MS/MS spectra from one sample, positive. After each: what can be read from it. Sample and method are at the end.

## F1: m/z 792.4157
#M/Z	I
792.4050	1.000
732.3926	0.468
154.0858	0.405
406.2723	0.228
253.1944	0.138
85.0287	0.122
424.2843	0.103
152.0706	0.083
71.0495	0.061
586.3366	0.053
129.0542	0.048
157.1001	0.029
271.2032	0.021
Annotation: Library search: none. No formula scored well. Low-mass fragments fit 154.0858 C8H12NO2+, 152.0706 C8H10NO2+, 129.0542 C6H9O3+, 85.0287 C4H5O2+, 71.0495 C4H7O+. Elutes at 500 s.

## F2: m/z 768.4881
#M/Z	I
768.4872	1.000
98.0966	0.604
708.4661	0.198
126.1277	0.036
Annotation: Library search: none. No formula scored well. Precursor loses C2H4O2 to 708.4661. Low-mass fragments fit 126.1277 C8H16N+, 98.0966 C6H12N+. Elutes at 551 s.

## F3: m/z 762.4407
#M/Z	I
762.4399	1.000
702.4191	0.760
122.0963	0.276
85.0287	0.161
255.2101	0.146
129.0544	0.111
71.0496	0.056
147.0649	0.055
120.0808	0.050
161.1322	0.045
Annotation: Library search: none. No formula scored well. Precursor loses C2H4O2 to 702.4191. Low-mass fragments fit 161.1322 C12H17+, 147.0649 C6H11O4+, 129.0544 C6H9O3+, 122.0963 C8H12N+, 120.0808 C8H10N+, 85.0287 C4H5O2+. Elutes at 503 s.

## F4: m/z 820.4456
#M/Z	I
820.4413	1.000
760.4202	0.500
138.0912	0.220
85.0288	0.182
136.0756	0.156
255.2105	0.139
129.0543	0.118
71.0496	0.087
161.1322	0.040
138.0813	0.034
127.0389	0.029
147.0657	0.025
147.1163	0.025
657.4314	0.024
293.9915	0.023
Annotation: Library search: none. No formula scored well. Low-mass fragments fit 161.1322 C12H17+, 147.1163 C11H15+, 138.0912 C8H12NO+, 136.0756 C8H10NO+, 129.0543 C6H9O3+, 127.0389 C6H7O3+, 85.0288 C4H5O2+. Elutes at 515 s.

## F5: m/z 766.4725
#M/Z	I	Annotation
766.4716	1.000	precursor
98.0966	0.722	C6H12N+
706.4498	0.217	C39H64NO10+
126.1277	0.053	C8H16N+
Annotation: Ion C41H68NO12+, likely [M+H]+ of C41H67NO12; structure open. Elutes at 540 s.
Ranked candidates for C41H67NO12 [M+H]+: 0.11 CC(=O)OC1CC2C3CC=C4CC(OC5OC(CO)C(OC6OC(C)C(O)C(O)C6O)C(O)C5O)CCC4(C)C3CCC2(C)C1C(C)C1CCC(C)CN1 (in silico); 0.04 CC(=O)OC1CC2C3CC=C4CC(OC5OC(CO)C(O)C(O)C5OC5OC(C)C(O)C(O)C5O)CCC4(C)C3CCC2(C)C1C(C)C1CCC(C)CN1 (in silico); 0.03 CC(=O)OC12CC3C(C(C)C4CCC(C)CN43)C1(C)CCC1C2CCC2CC(OC3OC(CO)C(OC4OC(C)C(O)C(O)C4O)C(O)C3O)CCC21C (in silico); 0.82 not listed

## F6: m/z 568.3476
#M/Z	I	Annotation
508.3259	1.000	C28H46NO7+
255.2099	0.718	C19H27+
435.2727	0.447	C25H39O6+
273.2201	0.141	C19H29O+
161.1321	0.091	C12H17+
85.0287	0.068	C4H5O2+
145.0491	0.064	C6H9O4+
127.0389	0.060	C6H7O3+
Annotation: Tentative composition C30H50NO9+. Elutes at 493 s.

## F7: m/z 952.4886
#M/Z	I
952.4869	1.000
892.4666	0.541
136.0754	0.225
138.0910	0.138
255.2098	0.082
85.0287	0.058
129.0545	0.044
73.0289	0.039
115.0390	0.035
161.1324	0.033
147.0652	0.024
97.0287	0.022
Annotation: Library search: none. No formula scored well. Precursor loses C2H4O2 to 892.4666. Low-mass fragments fit 161.1324 C12H17+, 138.0910 C8H12NO+, 136.0754 C8H10NO+, 129.0545 C6H9O3+, 115.0390 C5H7O3+, 85.0287 C4H5O2+. Elutes at 507 s.

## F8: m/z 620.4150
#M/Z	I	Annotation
620.4146	1.000	precursor
98.0966	0.454	C6H12N+
560.3932	0.202	C33H54NO6+
126.1276	0.025	C8H16N+
Annotation: Tentative composition C35H58NO8+. Elutes at 542 s.

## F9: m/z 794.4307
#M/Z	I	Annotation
794.4300	1.000	precursor
734.4092	0.456	C39H60NO12+
154.0858	0.265	C8H12NO2+
152.0703	0.200	C8H10NO2+
255.2107	0.102	C19H27+
85.0288	0.100	C4H5O2+
426.3000	0.074	C27H40NO3+
129.0546	0.059	C6H9O3+
588.3517	0.045	C33H50NO8+
71.0497	0.030	C4H7O+
147.0647	0.028	C6H11O4+
408.2909	0.021
Annotation: Tentative composition C41H64NO14+. Another ion of the same compound would help confirm this. Elutes at 512 s.

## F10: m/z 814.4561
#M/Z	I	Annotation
754.4323	1.000
255.2104	0.773	C19H27+
446.3253	0.754	C27H44NO4+
814.4489	0.498	precursor
85.0287	0.441	C4H5O2+
273.2198	0.315
608.3762	0.290
129.0542	0.230	C6H9O3+
428.3144	0.165	C27H42NO3+
98.0966	0.156	C6H12N+
71.0495	0.127	C4H7O+
100.0755	0.062	C5H10NO+
581.3334	0.059
147.0650	0.057	C6H11O4+
161.1322	0.054	C12H17+
477.7865	0.045
88.8883	0.042
159.1167	0.042	C12H15+
Annotation: Tentative composition C41H68NO15+. Another ion of the same compound would help confirm this. Elutes at 538 s.

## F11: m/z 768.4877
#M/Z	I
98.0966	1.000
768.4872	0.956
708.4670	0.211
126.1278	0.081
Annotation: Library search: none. No formula scored well. Precursor loses C2H4O2 to 708.4670. Low-mass fragments fit 126.1278 C8H16N+, 98.0966 C6H12N+. Elutes at 511 s.

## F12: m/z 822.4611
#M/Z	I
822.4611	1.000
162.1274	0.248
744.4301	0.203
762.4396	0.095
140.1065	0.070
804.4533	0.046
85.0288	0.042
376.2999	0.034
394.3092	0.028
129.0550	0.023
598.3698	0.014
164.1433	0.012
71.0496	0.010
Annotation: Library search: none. No formula scored well. Precursor loses C2H4O2 to 762.4396. Low-mass fragments fit 164.1433 C11H18N+, 162.1274 C11H16N+, 140.1065 C8H14NO+, 85.0288 C4H5O2+. Elutes at 496 s.

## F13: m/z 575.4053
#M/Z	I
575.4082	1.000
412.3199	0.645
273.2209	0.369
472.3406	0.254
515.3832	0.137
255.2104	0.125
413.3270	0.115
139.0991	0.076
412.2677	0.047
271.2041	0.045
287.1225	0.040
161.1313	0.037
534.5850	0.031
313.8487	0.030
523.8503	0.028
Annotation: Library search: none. Formula candidates: C33H55N2O6+ (score 0.32, explains 68%). Precursor loses C2H4O2 to 515.3832. Elutes at 552 s.

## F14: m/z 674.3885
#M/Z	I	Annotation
674.3877	1.000	precursor
614.3672	0.460	C35H52NO8+
255.2101	0.333	C19H27+
138.0912	0.254	C8H12NO+
161.1321	0.080	C12H17+
477.2828	0.070	C27H41O7+
187.0599	0.064	C8H11O5+
136.0756	0.051	C8H10NO+
127.0388	0.040	C6H7O3+
147.1168	0.027	C11H15+
159.1165	0.021	C12H15+
109.0283	0.021	C6H5O2+
205.0708	0.019	C8H13O6+
Annotation: Tentative composition C37H56NO10+. Elutes at 502 s.

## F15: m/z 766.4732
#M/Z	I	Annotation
766.4712	1.000	precursor
98.0967	0.301	C6H12N+
706.4506	0.240	C39H64NO10+
85.0286	0.047	C4H5O2+
126.1278	0.043	C8H16N+
129.0546	0.026	C6H9O3+
748.4648	0.023
255.2105	0.018	C19H27+
124.1123	0.015	C8H14N+
Annotation: Ion C41H68NO12+, likely [M+H]+ of C41H67NO12; structure open. Likely class: Steroids and steroid derivatives. Elutes at 499 s.
Ranked candidates for C41H67NO12 [M+H]+: 0.11 CC(=O)OC1CC2C3CC=C4CC(OC5OC(CO)C(OC6OC(C)C(O)C(O)C6O)C(O)C5O)CCC4(C)C3CCC2(C)C1C(C)C1CCC(C)CN1 (in silico); 0.04 CC(=O)OC1CC2C3CC=C4CC(OC5OC(CO)C(O)C(O)C5OC5OC(C)C(O)C(O)C5O)CCC4(C)C3CCC2(C)C1C(C)C1CCC(C)CN1 (in silico); 0.03 CC(=O)OC12CC3C(C(C)C4CCC(C)CN43)C1(C)CCC1C2CCC2CC(OC3OC(CO)C(OC4OC(C)C(O)C(O)C4O)C(O)C3O)CCC21C (in silico); 0.82 not listed

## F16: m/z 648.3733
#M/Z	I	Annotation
648.3720	1.000	precursor
588.3519	0.409	C33H50NO8+
154.0859	0.162	C8H12NO2+
255.2100	0.130	C19H27+
152.0704	0.097	C8H10NO2+
161.1327	0.034	C12H17+
426.2986	0.025	C27H40NO3+
85.0286	0.022	C4H5O2+
435.2726	0.021	C25H39O6+
273.2215	0.017	C19H29O+
Annotation: Tentative composition C35H54NO10+. Elutes at 511 s.

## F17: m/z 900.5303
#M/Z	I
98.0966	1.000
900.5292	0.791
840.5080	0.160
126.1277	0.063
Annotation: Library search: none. No formula scored well. Precursor loses C2H4O2 to 840.5080. Low-mass fragments fit 126.1277 C8H16N+, 98.0966 C6H12N+. Elutes at 544 s.

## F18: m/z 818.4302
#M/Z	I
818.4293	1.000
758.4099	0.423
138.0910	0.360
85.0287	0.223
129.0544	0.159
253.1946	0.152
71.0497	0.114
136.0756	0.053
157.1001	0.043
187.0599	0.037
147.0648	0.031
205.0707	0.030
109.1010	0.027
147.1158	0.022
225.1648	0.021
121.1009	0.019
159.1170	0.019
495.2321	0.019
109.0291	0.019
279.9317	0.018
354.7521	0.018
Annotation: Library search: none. No formula scored well. Precursor loses C2H4O2 to 758.4099. Low-mass fragments fit 147.0648 C6H11O4+, 138.0910 C8H12NO+, 136.0756 C8H10NO+, 129.0544 C6H9O3+, 109.1010 C8H13+, 85.0287 C4H5O2+. Elutes at 504 s.

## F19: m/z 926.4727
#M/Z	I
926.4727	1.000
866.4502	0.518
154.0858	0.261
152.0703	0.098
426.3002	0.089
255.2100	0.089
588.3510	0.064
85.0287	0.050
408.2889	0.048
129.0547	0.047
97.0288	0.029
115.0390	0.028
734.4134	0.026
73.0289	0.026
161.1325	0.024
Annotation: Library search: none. No formula scored well. Precursor loses C2H4O2 to 866.4502. Low-mass fragments fit 154.0858 C8H12NO2+, 152.0703 C8H10NO2+, 129.0547 C6H9O3+, 115.0390 C5H7O3+, 85.0287 C4H5O2+. Elutes at 506 s.

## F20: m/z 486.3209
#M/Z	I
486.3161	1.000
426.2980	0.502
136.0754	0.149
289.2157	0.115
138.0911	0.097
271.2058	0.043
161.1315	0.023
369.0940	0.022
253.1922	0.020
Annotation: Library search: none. No formula scored well. Low-mass fragments fit 138.0911 C8H12NO+, 136.0754 C8H10NO+. Elutes at 507 s.

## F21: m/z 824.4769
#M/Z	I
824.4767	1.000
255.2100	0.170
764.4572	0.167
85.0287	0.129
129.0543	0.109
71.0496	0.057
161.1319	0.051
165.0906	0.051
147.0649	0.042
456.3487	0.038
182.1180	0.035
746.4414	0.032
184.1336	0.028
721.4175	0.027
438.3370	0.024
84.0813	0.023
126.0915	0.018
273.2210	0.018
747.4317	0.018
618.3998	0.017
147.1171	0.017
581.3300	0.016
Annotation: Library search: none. No formula scored well. Precursor loses C2H4O2 to 764.4572. Low-mass fragments fit 161.1319 C12H17+, 147.1171 C11H15+, 147.0649 C6H11O4+, 129.0543 C6H9O3+, 126.0915 C7H12NO+, 85.0287 C4H5O2+. Elutes at 527 s.

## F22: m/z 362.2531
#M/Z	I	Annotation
309.2054	1.000	C18H29O4+
291.1947	0.998	C18H27O3+
137.0957	0.522	C9H13O+
97.0652	0.348	C6H9O+
173.1171	0.306	C9H17O3+
273.1848	0.199	C18H25O2+
95.0858	0.198	C7H11+
121.1011	0.192	C9H13+
251.1639	0.171	C15H23O3+
189.1123	0.165	C9H17O4+
141.0909	0.152	C8H13O2+
125.0962	0.151	C8H13O+
109.1012	0.150	C8H13+
289.2151	0.140
213.1479	0.136	C12H21O3+
81.0702	0.123	C6H9+
155.1066	0.123	C9H15O2+
327.2171	0.107	C18H31O5+
123.0807	0.097	C8H11O+
239.1627	0.089
195.1378	0.084	C12H19O2+
211.1319	0.083
Annotation: Ion C18H36NO6+, likely [M+NH4]+ of C18H32O6; structure open. This scan alone may not settle the call. Elutes at 495 s.

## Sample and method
Organism: Solanum pseudoquina
MS platform: Q Exactive Plus
Preparation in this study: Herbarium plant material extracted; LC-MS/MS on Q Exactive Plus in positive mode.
Material: herbarium plant specimen
Method: positive mode, Q Exactive Plus
Data set: RFA Herbarium Solanum samples 2018
Tags: Solanum, Herbarium
